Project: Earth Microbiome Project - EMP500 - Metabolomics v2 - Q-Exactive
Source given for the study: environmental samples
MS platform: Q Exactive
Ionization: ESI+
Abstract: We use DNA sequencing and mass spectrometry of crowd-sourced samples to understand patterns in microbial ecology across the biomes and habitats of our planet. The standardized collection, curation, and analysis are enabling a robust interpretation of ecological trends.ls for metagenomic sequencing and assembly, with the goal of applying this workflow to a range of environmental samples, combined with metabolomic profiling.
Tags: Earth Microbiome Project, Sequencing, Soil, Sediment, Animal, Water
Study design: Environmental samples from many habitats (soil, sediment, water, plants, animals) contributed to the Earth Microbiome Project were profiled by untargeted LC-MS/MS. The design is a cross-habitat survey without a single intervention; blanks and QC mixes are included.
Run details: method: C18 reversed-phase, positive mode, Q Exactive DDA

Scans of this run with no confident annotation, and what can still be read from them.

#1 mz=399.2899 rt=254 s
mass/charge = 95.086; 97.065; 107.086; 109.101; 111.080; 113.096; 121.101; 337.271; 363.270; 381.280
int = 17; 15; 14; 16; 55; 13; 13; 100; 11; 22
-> Composition C26H39O3+; not identified further. Confidence 0.99.
Peak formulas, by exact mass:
- 95.086 C7H11+
- 97.065 C6H9O+
- 107.086 C8H11+
- 109.101 C8H13+
- 111.080 C7H11O+
- 113.096 C7H13O+

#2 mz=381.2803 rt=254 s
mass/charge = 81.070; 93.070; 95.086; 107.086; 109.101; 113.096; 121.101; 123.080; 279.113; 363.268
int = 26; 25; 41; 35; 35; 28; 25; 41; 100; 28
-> Best ion formula, uncertain: C26H37O2+. This ion alone may not settle the call. Confidence 0.59.
Peak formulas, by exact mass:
- 81.070 C6H9+
- 93.070 C7H9+
- 95.086 C7H11+
- 107.086 C8H11+
- 109.101 C8H13+
- 113.096 C7H13O+
- 123.080 C8H11O+
- 363.268 C26H35O+ (H2O lost)

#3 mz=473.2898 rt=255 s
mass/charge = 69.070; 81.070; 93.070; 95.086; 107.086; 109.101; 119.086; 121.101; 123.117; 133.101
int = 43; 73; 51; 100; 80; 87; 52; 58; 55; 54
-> Composition C28H41O6+; not identified further. This scan alone may not settle the call. Confidence 0.98.
Peak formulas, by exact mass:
- 69.070 C5H9+
- 81.070 C6H9+
- 93.070 C7H9+
- 95.086 C7H11+
- 107.086 C8H11+
- 109.101 C8H13+
- 119.086 C9H11+
- 123.117 C9H15+

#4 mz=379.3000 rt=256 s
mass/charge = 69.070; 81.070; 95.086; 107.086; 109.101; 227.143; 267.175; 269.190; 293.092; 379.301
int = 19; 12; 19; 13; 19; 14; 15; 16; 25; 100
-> Composition C27H39O+; not identified further. Class: Steroids and steroid derivatives. This scan alone may not settle the call. Confidence 0.97.
Peak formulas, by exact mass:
- 69.070 C5H9+
- 81.070 C6H9+
- 95.086 C7H11+
- 107.086 C8H11+
- 109.101 C8H13+
- 227.143 C16H19O+ (C11H20 lost)
- 267.175 C19H23O+ (C8H16 lost)
- 269.190 C19H25O+ (C8H14 lost)
- 379.301 C27H39O+ (precursor)

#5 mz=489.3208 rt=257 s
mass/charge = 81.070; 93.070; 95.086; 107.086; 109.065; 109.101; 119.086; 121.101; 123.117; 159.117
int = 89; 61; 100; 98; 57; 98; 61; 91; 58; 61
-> Composition C29H45O6+; not identified further. This scan alone may not settle the call. Confidence 0.93.
Peak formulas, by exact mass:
- 81.070 C6H9+
- 93.070 C7H9+
- 95.086 C7H11+
- 107.086 C8H11+
- 109.065 C7H9O+
- 109.101 C8H13+
- 119.086 C9H11+
- 123.117 C9H15+
- 159.117 C12H15+

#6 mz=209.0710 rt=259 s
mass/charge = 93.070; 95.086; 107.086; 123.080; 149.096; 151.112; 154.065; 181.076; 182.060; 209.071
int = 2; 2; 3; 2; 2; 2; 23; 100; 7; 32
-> Best ion formula, uncertain: C13H9N2O+. Confidence 0.57.
Peak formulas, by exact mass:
- 154.065 C11H8N+ (C2HNO lost)
- 181.076 C12H9N2+ (CO lost)
- 182.060 C12H8NO+ (HCN lost)
- 209.071 C13H9N2O+ (precursor)

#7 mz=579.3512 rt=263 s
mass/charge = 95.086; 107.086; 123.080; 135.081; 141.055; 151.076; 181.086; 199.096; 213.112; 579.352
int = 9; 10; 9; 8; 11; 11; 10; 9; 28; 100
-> Low-mass fragments fit 151.076 C9H11O2+, 141.055 C7H9O3+, 135.081 C9H11O+, 123.080 C8H11O+, 107.086 C8H11+, 95.086 C7H11+. Formula candidates: C32H51O9+ (score 0.24, explains 96%); C30H52NaO9+ (score 0.13, explains 92%). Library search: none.

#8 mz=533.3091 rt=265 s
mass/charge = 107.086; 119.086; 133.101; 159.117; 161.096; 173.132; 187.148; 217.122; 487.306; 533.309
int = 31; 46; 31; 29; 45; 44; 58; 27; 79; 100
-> C30H45O8+; most likely C30H44O8 as [M+H]+. No structure assigned. Confidence 0.86.
Peak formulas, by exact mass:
- 107.086 C8H11+
- 119.086 C9H11+
- 159.117 C12H15+
- 161.096 C11H13O+
- 173.132 C13H17+
- 187.148 C14H19+
- 217.122 C14H17O2+
- 487.306 C29H43O6+ (CH2O2 lost)
- 533.309 C30H45O8+ (precursor)

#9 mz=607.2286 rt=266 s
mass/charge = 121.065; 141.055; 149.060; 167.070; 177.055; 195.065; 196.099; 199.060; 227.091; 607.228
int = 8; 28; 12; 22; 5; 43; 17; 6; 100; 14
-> Low-mass fragments fit 167.070 C9H11O3+, 141.055 C7H9O3+, 121.065 C8H9O+. Formula candidates: C32H35N2O10+ (score 0.29, explains 100%). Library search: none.

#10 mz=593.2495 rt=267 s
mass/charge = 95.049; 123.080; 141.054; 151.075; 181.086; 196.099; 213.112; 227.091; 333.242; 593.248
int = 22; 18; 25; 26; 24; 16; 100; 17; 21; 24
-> C32H37N2O9+; most likely C32H36N2O9 as [M+H]+. No structure assigned. Class: Stilbenes. This scan alone may not settle the call. Confidence 0.86.
Chance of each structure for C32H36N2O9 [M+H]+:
- COc1cc(C=CC(=O)NCCCCNC(=O)C(=Cc2ccc(O)c(OC)c2)c2cc(OC)c(O)c(OC)c2)ccc1O (in silico) (0.16)
- not listed (0.84)
Peak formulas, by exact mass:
- 95.049 C6H7O+
- 123.080 C8H11O+
- 141.054 C7H9O3+
- 151.075 C9H11O2+
- 181.086 C10H13O3+
- 196.099 C13H12N2+•
- 213.112 C11H17O4+
- 227.091 C11H15O5+
- 593.248 C32H37N2O9+ (precursor)

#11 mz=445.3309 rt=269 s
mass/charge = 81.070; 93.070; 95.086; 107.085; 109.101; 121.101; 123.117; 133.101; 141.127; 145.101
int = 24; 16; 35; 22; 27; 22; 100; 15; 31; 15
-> Best ion formula, uncertain: C28H45O4+. Confidence 0.89.
Chance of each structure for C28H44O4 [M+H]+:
- C=C(CCC(C)(O)C1C(=O)CC2C3CC=C4C(O)C(O)CCC4(C)C3CCC21C)C(C)C (0.13)
- C=C(CCC(C)(O)C1CCC2C3CC=C4CC(O)CCC4(C)C3CCC21C)C(C)C(=O)O (0.05)
- not listed (0.82)
Peak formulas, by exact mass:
- 81.070 C6H9+
- 93.070 C7H9+
- 95.086 C7H11+
- 107.085 C8H11+
- 109.101 C8H13+
- 123.117 C9H15+
- 141.127 C9H17O+

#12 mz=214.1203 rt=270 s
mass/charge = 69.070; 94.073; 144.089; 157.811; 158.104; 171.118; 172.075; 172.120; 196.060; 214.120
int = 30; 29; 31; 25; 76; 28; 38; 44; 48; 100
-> Composition C12H17NNaO+; not identified further. This ion alone may not settle the call.

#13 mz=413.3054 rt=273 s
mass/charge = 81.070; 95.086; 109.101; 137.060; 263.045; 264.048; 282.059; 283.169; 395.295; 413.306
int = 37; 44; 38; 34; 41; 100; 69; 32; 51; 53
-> Composition C27H41O3+; not identified further. Confidence 0.95.
Chance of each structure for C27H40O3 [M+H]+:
- Calcipotriol, C=C1C(=CC=C2CCCC3(C)C2CCC3C(C)C=CC(O)C2CC2)CC(O)CC1O (0.34)
- C=C1C(=CC=C2CCCC3(C)C(C(C)CC=CC(C)(C)O)=CCC23)CC(O)CC1O (0.10)
- not listed (0.56)
Peak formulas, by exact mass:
- 81.070 C6H9+
- 95.086 C7H11+
- 109.101 C8H13+
- 137.060 C8H9O2+
- 283.169 C19H23O2+ (C8H18O lost)
- 395.295 C27H39O2+ (H2O lost)
- 413.306 C27H41O3+ (precursor)

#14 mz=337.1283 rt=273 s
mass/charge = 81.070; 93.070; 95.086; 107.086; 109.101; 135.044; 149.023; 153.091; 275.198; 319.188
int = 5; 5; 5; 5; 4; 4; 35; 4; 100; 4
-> Best ion formula, uncertain: C17H21O7+. Much of the strong signal is not assigned to this ion.

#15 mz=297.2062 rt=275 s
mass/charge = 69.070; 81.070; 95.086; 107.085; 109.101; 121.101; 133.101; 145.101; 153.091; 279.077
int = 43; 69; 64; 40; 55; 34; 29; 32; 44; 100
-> Composition C17H29O4+; not identified further. Confidence 0.96.
Peak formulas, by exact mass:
- 69.070 C5H9+
- 81.070 C6H9+
- 95.086 C7H11+
- 107.085 C8H11+ (C9H18O4 lost)
- 109.101 C8H13+ (C9H16O4 lost)
- 153.091 C9H13O2+ (C8H16O2 lost)
